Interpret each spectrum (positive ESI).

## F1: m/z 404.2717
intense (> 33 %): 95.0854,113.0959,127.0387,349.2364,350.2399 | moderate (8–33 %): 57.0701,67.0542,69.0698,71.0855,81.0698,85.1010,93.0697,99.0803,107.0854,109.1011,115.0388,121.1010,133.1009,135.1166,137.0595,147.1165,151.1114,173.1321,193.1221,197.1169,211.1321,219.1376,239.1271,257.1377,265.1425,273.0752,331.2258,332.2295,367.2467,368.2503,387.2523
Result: By mass alone: 173.1321 C13H17+, 151.1114 C10H15O+, 147.1165 C11H15+, 137.0595 C8H9O2+, 135.1166 C10H15+, 133.1009 C10H13+, 127.0387 C6H7O3+, 115.0388 C5H7O3+, 113.0959 C7H13O+, 109.1011 C8H13+, 107.0854 C8H11+, 99.0803 C6H11O+, 95.0854 C7H11+, 93.0697 C7H9+, 85.1010 C6H13+, 81.0698 C6H9+, 71.0855 C5H11+, 69.0698 C5H9+, 67.0542 C5H7+, 57.0701 C4H9+. Formula: undetermined. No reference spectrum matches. tR 294 s.

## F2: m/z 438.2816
intense (> 33 %): 378.2606 [C20H37NNaO4+ loss of C2H4O2],438.2808 [precursor] | faint (≤ 8 %): 67.0551,69.0707,70.0660 [C4H8N+],81.0707 [C6H9+],83.0863 [C6H11+],93.0707 [C7H9+],95.0854 [C7H11+],97.0658,99.0804,107.0853 [C8H11+],109.0646,109.1011 [C8H13+],119.0855,121.1009,123.1166,125.0961,133.1009,145.1006,173.0958 [C12H13O+],210.0372 [C7H9NNaO5+],227.1431,265.1587,266.1647,267.1736 [C19H23O+ loss of C3H18NNaO5],281.1535,289.0703,359.2180,379.2640,394.1970,403.2166,419.2555,420.2662,421.2234,421.2731
Result: Best ion formula, uncertain: C22H41NNaO6+. tR 292 s.

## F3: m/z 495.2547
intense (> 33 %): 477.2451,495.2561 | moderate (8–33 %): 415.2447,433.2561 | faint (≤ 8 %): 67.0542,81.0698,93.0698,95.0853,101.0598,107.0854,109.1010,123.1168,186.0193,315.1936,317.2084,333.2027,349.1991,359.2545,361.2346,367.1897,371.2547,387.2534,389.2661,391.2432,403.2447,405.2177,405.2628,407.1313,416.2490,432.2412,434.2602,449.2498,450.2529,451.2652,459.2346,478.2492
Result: Mass differences fit H2O to 477.2451, 2 H2O to 459.2346, CO2 to 451.2652, CH2O2 to 449.2498. Ranked ion formulas (unconfirmed): C24H40NaO9+ 0.66. If right, neutral C24H40O9, [M+Na]+. Under C24H40NaO9+: fragments: 477.2451 C24H38NaO8+, 451.2652 C23H40NaO7+, 449.2498 C23H38NaO7+, 433.2561 C23H38NaO6+, 415.2447 C23H36NaO5+, 403.2447 C22H36NaO5+, 371.2547 C22H36NaO3+, 361.2346 C20H34NaO4+, 333.2027 C18H30NaO4+, 315.1936 C18H28NaO3+. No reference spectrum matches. tR 303 s.

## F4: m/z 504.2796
intense (> 33 %): 71.0491 [C4H7O+],85.0647 [C5H9O+],181.0492 [C9H9O4+],285.1844,355.1895 [C22H27O4+ loss of C2H15NO6],415.2106 [C24H31O6+ loss of H11NO4],433.2212 [C24H33O7+ loss of H9NO3],487.3067 | moderate (8–33 %): 57.0701 [C4H9+],67.0543 [C5H7+],81.0698 [C6H9+],93.0698 [C7H9+],95.0490 [C6H7O+],95.0854 [C7H11+],107.0853 [C8H11+],113.0595 [C6H9O2+],121.0647 [C8H9O+],121.1011,127.0388 [C6H7O3+],131.0855 [C10H11+],137.0595 [C8H9O2+],145.1011 [C11H13+],147.1168 [C11H15+],159.1165 [C12H15+],249.1649,267.1736 [C19H23O+],285.1485,331.1541,345.1686,369.2039,387.2157 [C23H31O5+ loss of CH11NO5],389.2316 [C23H33O5+ loss of CH9NO5],397.1998,409.2717,434.2240,451.2310 [C24H35O8+ loss of 2 H2O + NH3]
Result: Best ion formula, uncertain: C24H42NO10+. tR 290 s.

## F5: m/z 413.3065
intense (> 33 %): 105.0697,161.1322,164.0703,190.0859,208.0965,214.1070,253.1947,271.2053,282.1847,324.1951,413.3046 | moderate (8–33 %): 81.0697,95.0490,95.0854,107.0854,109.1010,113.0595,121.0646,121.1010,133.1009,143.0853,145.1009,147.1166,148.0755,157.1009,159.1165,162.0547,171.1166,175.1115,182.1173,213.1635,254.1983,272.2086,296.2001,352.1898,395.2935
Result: By mass alone: 171.1166 C13H15+, 161.1322 C12H17+, 159.1165 C12H15+, 157.1009 C12H13+, 147.1166 C11H15+, 145.1009 C11H13+, 143.0853 C11H11+, 133.1009 C10H13+, 121.0646 C8H9O+, 113.0595 C6H9O2+, 109.1010 C8H13+, 107.0854 C8H11+, 105.0697 C8H9+, 95.0854 C7H11+, 95.0490 C6H7O+, 81.0697 C6H9+. Formula: undetermined. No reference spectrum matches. tR 312 s.

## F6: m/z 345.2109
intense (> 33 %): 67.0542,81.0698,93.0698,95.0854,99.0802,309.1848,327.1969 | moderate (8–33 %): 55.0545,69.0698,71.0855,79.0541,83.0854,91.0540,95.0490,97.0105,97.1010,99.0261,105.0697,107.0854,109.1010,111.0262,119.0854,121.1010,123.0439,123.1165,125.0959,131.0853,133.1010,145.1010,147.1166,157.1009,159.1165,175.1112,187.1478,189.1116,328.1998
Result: By mass alone: 147.1166 C11H15+, 145.1010 C11H13+, 133.1010 C10H13+, 131.0853 C10H11+, 125.0959 C8H13O+, 123.1165 C9H15+, 123.0439 C7H7O2+, 119.0854 C9H11+, 109.1010 C8H13+, 107.0854 C8H11+, 105.0697 C8H9+, 99.0802 C6H11O+, 97.1010 C7H13+, 95.0854 C7H11+, 95.0490 C6H7O+, 93.0698 C7H9+, 91.0540 C7H7+, 83.0854 C6H11+, 81.0698 C6H9+, 79.0541 C6H7+, 71.0855 C5H11+, 69.0698 C5H9+, 67.0542 C5H7+, 55.0545 C4H7+. Often a marker: 91.0540 (benzyl or tropylium); isomers are possible. Formula: undetermined. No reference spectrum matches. tR 293 s.

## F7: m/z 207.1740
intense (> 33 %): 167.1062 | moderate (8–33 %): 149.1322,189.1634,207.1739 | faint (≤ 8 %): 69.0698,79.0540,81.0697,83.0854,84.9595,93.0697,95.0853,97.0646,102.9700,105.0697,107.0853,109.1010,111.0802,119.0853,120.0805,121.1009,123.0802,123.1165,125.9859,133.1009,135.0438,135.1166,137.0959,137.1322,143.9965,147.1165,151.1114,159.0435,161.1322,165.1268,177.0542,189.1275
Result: Likely formula C14H22O ([M+H]+, ion C14H23O+). Much of the strong signal is not assigned to this ion. tR 292 s.

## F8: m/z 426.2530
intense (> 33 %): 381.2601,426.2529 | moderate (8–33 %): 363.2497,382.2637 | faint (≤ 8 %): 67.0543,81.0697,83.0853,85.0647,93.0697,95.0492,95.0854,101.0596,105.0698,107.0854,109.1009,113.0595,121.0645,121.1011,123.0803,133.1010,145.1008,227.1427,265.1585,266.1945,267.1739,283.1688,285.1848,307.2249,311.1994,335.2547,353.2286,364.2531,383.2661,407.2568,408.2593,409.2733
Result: By mass alone: 113.0595 C6H9O2+, 95.0854 C7H11+, 85.0647 C5H9O+. Formula: undetermined. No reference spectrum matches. tR 295 s.

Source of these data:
Organism: Alternaria
Mass spectrometer: Q Exactive
Sample metadata: method: C18 reverse phase, positive ESI, Q Exactive; material: fungal culture extract; time: 3 weeks; extract: ethyl acetate
Study: Chemical and Genetic Fungal Diversity
